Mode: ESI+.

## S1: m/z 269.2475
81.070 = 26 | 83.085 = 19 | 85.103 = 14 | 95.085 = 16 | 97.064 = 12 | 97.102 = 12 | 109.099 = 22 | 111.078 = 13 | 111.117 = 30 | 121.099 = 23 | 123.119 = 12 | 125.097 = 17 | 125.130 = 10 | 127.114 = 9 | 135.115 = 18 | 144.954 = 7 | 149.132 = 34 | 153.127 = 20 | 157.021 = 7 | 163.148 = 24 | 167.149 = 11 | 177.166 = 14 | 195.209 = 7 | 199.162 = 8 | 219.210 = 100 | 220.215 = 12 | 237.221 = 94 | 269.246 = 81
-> The ion is C17H33O2+. This scan alone may not settle the call. RT = 10.9 min.
Peak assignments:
269.246 C17H33O2+ precursor
237.221 C16H29O+
219.210 C16H27+
153.127 C10H17O+
111.117 C8H15+
97.064 C6H9O+
95.085 C7H11+
83.085 C6H11+
81.070 C6H9+

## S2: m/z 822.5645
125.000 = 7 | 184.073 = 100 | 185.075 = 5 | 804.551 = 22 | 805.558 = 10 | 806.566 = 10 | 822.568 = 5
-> Likely the lipid PC 38:6;O (C46H80NO9P, [M+H]+). RT = 10.9 min.
Peak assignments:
822.568 C46H81NO9P+ precursor
805.558 C46H80NO8P+•
804.551 C46H79NO8P+
184.073 C5H15NO4P+
125.000 C2H6O4P+

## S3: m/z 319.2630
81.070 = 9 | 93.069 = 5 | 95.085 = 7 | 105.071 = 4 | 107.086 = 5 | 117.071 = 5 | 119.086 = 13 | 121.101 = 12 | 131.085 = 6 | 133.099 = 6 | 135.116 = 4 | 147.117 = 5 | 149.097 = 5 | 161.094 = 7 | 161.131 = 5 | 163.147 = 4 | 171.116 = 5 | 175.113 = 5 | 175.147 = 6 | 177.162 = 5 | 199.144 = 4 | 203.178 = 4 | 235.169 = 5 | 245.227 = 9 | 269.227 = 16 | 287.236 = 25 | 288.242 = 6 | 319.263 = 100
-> Tentatively the lipid FA 20:4 methyl ester (C21H34O2, [M+H]+). RT = 10.9 min.
Peak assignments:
319.263 C21H35O2+ precursor
287.236 C20H31O+
235.169 C15H23O2+
175.147 C13H19+
171.116 C13H15+
161.131 C12H17+
147.117 C11H15+
135.116 C10H15+
131.085 C10H11+
121.101 C9H13+
119.086 C9H11+
107.086 C8H11+
95.085 C7H11+
93.069 C7H9+
81.070 C6H9+

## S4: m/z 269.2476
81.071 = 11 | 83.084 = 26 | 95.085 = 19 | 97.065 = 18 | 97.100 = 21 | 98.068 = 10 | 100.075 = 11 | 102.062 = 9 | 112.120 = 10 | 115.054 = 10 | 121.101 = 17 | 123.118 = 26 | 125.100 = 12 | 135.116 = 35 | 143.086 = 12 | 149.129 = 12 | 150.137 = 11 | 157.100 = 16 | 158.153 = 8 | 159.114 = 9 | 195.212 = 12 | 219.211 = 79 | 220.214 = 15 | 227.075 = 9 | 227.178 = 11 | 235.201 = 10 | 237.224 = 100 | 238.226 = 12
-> The ion is C17H33O2+. This scan alone may not settle the call. RT = 10.9 min

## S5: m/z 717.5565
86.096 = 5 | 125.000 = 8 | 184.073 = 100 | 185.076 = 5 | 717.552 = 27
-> Best ion formula, uncertain: C39H78N2O7P+. RT = 10.9 min.
Peak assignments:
717.552 C39H78N2O7P+ precursor
184.073 C5H15NO4P+
125.000 C2H6O4P+
86.096 C5H12N+

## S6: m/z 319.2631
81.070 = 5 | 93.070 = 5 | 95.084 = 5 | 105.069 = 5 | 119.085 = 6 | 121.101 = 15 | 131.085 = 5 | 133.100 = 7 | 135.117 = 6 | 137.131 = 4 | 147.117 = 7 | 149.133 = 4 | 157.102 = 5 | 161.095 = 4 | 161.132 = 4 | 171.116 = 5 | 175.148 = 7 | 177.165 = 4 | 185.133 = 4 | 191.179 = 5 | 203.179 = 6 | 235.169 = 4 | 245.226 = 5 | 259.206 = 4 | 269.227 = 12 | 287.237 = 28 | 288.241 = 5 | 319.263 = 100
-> Tentatively the lipid FA 20:4 methyl ester (C21H34O2, [M+H]+). RT = 11.0 min.
Peak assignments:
319.263 C21H35O2+ precursor
287.237 C20H31O+
269.227 C20H29+
245.226 C18H29+
235.169 C15H23O2+
203.179 C15H23+
191.179 C14H23+
175.148 C13H19+
171.116 C13H15+
161.132 C12H17+
161.095 C11H13O+
149.133 C11H17+
147.117 C11H15+
135.117 C10H15+
133.100 C10H13+
131.085 C10H11+
121.101 C9H13+
119.085 C9H11+
105.069 C8H9+
95.084 C7H11+
93.070 C7H9+
81.070 C6H9+

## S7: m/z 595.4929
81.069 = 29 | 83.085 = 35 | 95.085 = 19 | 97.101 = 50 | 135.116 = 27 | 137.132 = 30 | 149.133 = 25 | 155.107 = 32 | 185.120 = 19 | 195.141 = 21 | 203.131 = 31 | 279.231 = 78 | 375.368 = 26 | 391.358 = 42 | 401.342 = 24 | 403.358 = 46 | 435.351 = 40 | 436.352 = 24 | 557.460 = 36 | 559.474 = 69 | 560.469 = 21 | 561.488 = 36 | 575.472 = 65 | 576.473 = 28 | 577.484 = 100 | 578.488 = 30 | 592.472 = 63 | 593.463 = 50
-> The ion is C36H67O6+. RT = 11.0 min

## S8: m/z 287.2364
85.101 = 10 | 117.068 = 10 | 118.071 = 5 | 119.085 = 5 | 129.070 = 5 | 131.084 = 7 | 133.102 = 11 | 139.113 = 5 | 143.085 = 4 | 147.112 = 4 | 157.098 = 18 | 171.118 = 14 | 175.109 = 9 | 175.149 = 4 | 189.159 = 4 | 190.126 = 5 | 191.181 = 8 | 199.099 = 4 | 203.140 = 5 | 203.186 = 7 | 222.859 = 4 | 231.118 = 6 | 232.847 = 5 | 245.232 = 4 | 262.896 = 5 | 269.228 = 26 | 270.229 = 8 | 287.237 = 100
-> The ion is C20H31O+. May be an in-source fragment. RT = 11.0 min

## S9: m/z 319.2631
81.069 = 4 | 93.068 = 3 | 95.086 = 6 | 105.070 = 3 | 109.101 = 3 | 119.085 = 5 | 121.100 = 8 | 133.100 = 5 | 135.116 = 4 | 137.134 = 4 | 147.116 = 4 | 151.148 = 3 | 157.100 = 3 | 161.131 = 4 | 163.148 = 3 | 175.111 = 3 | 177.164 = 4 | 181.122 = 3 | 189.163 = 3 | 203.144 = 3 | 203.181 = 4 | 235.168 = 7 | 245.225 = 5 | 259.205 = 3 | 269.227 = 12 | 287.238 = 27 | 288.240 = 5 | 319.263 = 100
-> Tentatively the lipid FA 20:4 methyl ester (C21H34O2, [M+H]+). RT = 11.0 min.
Peak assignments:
319.263 C21H35O2+ precursor
259.205 C18H27O+
245.225 C18H29+
235.168 C15H23O2+
189.163 C14H21+
181.122 C11H17O2+
177.164 C13H21+
175.111 C12H15O+
163.148 C12H19+
161.131 C12H17+
157.100 C12H13+
151.148 C11H19+
147.116 C11H15+
135.116 C10H15+
119.085 C9H11+
109.101 C8H13+
105.070 C8H9+
95.086 C7H11+
81.069 C6H9+

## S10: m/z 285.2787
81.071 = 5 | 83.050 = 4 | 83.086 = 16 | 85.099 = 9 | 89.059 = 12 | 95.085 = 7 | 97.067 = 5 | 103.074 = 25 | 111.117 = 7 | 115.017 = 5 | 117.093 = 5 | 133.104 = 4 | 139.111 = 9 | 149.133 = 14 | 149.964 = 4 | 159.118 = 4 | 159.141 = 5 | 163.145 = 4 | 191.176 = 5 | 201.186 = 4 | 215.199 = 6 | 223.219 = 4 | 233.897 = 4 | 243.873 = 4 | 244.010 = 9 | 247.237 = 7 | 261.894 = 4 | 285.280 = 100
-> Low-mass fragments fit 111.117 C8H15+, 83.086 C6H11+. RT = 11.0 min

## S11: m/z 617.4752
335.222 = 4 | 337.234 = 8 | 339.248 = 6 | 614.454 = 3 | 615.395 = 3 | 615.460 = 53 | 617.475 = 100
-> Best ion formula, uncertain: C36H66NaO6+. This scan alone may not settle the call. RT = 11.0 min

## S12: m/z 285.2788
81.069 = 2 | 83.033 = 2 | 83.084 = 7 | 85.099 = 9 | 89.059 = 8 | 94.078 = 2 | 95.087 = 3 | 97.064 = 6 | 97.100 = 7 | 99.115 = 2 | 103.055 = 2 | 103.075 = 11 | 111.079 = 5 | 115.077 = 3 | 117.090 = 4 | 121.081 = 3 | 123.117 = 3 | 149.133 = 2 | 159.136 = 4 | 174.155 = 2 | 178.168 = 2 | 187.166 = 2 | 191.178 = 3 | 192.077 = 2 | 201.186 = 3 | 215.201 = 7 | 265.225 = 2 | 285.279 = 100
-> Tentatively Methyl heptadecanoate, CCCCCCCCCCCCCCCCC(=O)OC or a related isomer (C18H36O2, [M+H]+). RT = 11.1 min

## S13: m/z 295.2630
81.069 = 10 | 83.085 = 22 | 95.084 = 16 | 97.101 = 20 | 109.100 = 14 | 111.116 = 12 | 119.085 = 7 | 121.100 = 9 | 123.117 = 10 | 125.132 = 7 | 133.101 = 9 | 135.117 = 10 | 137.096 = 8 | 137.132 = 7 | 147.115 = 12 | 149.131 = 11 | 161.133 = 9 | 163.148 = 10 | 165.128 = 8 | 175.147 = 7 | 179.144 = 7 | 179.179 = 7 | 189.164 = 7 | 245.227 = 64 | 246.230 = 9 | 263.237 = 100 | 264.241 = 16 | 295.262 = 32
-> The ion is C19H35O2+. RT = 11.1 min

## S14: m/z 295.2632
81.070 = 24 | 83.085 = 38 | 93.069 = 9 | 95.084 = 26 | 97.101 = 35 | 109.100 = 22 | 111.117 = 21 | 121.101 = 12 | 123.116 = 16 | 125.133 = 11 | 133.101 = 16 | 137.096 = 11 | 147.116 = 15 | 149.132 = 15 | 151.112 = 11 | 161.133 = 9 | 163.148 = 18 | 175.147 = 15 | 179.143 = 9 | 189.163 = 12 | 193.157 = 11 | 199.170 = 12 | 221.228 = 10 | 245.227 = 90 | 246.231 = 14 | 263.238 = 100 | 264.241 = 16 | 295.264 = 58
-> The ion is C19H35O2+. RT = 11.2 min.
Peak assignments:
295.264 C19H35O2+ precursor
199.170 C12H23O2+
193.157 C13H21O+
179.143 C12H19O+
163.148 C12H19+
161.133 C12H17+
151.112 C10H15O+
149.132 C11H17+
147.116 C11H15+
137.096 C9H13O+
133.101 C10H13+
125.133 C9H17+
123.116 C9H15+
121.101 C9H13+
111.117 C8H15+
109.100 C8H13+
97.101 C7H13+
93.069 C7H9+
83.085 C6H11+
81.070 C6H9+

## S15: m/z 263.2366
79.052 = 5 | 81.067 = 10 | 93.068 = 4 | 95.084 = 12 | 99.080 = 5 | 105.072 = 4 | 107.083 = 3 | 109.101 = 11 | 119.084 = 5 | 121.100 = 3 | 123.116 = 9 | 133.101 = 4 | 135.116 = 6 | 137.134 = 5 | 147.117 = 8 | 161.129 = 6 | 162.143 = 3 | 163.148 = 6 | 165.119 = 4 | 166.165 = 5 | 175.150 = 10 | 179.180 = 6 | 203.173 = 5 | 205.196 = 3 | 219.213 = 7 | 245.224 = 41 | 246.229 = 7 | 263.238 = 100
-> The ion is C18H31O+. This scan alone may not settle the call. RT = 11.2 min

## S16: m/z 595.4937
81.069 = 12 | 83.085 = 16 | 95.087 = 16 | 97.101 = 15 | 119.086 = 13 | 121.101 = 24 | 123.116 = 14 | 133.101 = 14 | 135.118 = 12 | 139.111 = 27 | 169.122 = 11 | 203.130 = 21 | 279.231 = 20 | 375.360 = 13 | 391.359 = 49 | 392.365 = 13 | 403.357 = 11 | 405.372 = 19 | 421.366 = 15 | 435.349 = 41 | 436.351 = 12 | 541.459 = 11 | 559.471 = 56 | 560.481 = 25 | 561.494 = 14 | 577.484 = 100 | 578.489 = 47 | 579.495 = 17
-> The ion is C36H67O6+. RT = 11.2 min.
Peak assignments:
559.471 C36H63O4+
541.459 C36H61O3+
421.366 C27H49O3+
405.372 C27H49O2+
403.357 C27H47O2+
375.360 C26H47O+
279.231 C18H31O2+
169.122 C10H17O2+
139.111 C9H15O+
133.101 C10H13+
123.116 C9H15+
121.101 C9H13+
119.086 C9H11+
97.101 C7H13+
83.085 C6H11+
81.069 C6H9+

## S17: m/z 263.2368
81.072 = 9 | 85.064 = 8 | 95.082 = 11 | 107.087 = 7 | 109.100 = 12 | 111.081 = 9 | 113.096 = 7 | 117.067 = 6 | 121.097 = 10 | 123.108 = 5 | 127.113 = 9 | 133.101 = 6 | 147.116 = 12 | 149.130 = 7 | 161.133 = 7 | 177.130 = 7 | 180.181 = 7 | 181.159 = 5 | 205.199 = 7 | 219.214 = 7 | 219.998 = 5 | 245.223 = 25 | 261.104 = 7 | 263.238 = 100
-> Low-mass fragments fit 147.116 C11H15+, 133.101 C10H13+, 113.096 C7H13O+. RT = 11.2 min

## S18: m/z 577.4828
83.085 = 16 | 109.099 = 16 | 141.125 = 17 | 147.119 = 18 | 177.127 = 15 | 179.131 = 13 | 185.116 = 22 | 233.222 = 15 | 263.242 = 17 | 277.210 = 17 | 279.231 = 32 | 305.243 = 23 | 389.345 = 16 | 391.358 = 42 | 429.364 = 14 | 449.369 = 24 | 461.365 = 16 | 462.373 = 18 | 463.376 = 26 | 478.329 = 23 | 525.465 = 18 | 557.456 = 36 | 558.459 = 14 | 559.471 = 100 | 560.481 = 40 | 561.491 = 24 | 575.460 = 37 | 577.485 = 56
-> Neutral losses: H2O to 559.471. Low-mass fragments fit 83.085 C6H11+. RT = 11.2 min

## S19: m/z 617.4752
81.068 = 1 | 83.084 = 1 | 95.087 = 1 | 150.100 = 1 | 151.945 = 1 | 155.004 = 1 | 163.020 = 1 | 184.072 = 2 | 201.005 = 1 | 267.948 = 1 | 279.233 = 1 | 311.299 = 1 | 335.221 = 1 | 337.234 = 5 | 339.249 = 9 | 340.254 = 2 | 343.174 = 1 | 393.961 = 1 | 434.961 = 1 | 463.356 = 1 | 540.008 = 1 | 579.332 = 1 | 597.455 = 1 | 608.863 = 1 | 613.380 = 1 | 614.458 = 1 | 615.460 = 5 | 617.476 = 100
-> Best ion formula, uncertain: C36H66NaO6+. RT = 11.2 min.
Peak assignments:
617.476 C36H66NaO6+ precursor
339.249 C18H36NaO4+
337.234 C18H34NaO4+
335.221 C20H31O4+
184.072 C9H12O4+•
163.020 C3H8NaO6+

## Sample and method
Organism or sample type: Homo sapiens
Acquired on: maXis 4G
Preparation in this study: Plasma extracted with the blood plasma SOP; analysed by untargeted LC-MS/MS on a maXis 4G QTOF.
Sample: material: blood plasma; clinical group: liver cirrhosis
Study: Nobel twin study blood plasma
